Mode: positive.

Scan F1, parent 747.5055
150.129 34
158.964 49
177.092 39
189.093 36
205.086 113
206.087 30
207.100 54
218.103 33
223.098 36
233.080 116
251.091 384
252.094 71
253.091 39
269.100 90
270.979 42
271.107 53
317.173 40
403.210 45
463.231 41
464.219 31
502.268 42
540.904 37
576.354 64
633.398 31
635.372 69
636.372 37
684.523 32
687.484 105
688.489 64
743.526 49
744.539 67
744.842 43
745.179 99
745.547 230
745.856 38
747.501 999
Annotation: Tentative composition C43H71O10+. It comes off at 14.3 min.
Peaks:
177.092 C11H13O2+
205.086 C12H13O3+
207.100 C12H15O3+
223.098 C12H15O4+
233.080 C13H13O4+
251.091 C13H15O5+
253.091 C9H17O8+
269.100 C13H17O6+
317.173 C19H25O4+
403.210 C23H31O6+
463.231 C25H35O8+
633.398 C36H57O9+
635.372 C35H55O10+
687.484 C41H67O8+ loss of C2H4O2
747.501 C43H71O10+ (precursor)

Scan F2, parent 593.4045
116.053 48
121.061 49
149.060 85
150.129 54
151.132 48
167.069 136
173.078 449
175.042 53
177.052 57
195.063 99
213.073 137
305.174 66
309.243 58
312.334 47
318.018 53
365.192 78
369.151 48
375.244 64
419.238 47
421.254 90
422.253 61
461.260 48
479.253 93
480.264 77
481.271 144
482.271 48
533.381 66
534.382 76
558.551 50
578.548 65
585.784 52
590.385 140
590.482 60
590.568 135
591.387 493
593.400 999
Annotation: Neutral losses: C2H4O2 to 533.381. Small ions: 150.129 C10H16N+. It comes off at 13.6 min.

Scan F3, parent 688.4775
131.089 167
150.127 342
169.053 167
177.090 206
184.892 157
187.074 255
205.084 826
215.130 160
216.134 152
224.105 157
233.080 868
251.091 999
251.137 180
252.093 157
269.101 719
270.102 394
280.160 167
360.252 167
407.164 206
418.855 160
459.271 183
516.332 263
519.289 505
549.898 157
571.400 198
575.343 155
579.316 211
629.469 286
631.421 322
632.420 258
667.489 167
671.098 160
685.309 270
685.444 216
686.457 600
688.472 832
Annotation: Ranked ion formulas (unconfirmed): C40H66NO8+ (score 0.18, explains 88%). It comes off at 13.6 min.

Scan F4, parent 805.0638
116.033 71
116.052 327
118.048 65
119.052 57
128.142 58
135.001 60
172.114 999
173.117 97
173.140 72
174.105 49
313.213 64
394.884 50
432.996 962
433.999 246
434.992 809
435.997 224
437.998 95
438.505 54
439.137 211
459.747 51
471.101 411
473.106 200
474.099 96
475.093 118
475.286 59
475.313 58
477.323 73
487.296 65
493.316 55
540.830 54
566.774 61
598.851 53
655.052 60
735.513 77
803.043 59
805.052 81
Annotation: Small ions: 128.142 C8H18N+, 118.048 C4H8NO3+, 116.033 C4H6NO3+. It comes off at 12.1 min.

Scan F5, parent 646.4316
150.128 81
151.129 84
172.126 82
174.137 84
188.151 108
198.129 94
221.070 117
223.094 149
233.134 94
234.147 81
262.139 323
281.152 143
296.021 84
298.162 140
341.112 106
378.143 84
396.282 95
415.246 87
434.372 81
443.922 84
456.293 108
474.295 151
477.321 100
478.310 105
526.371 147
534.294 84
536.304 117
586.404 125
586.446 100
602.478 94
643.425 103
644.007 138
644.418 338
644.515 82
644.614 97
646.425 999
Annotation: Neutral losses: C2H4O2 to 586.404. Ranked ion formulas (unconfirmed): C37H60NO8+ (score 0.10, explains 77%). It comes off at 13.2 min.

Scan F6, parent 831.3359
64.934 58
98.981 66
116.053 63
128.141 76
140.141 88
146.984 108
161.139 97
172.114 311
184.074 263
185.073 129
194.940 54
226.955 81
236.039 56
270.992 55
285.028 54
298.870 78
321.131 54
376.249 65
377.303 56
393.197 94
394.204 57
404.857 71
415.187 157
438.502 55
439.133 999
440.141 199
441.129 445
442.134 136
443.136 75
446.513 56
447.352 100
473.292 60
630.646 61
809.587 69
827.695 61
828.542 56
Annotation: Small ions: 161.139 C6H17N4O+, 128.141 C8H18N+. It comes off at 12.7 min.

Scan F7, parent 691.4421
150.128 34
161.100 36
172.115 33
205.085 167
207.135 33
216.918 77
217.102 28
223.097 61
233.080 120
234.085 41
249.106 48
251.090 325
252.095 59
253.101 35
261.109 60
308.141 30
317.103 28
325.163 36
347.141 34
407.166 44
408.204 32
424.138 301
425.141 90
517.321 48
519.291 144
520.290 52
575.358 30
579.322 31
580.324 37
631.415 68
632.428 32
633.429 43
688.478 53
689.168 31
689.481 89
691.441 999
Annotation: Neutral losses: C2H4O2 to 631.415. Small ions: 150.128 C10H16N+. It comes off at 13.6 min.

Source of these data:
Organism: Streptococcus pneumoniae
Acquired on: maXis
Sample metadata: material: biofilm extract
Project: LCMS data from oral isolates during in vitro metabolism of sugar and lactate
Tags: oral bacteria
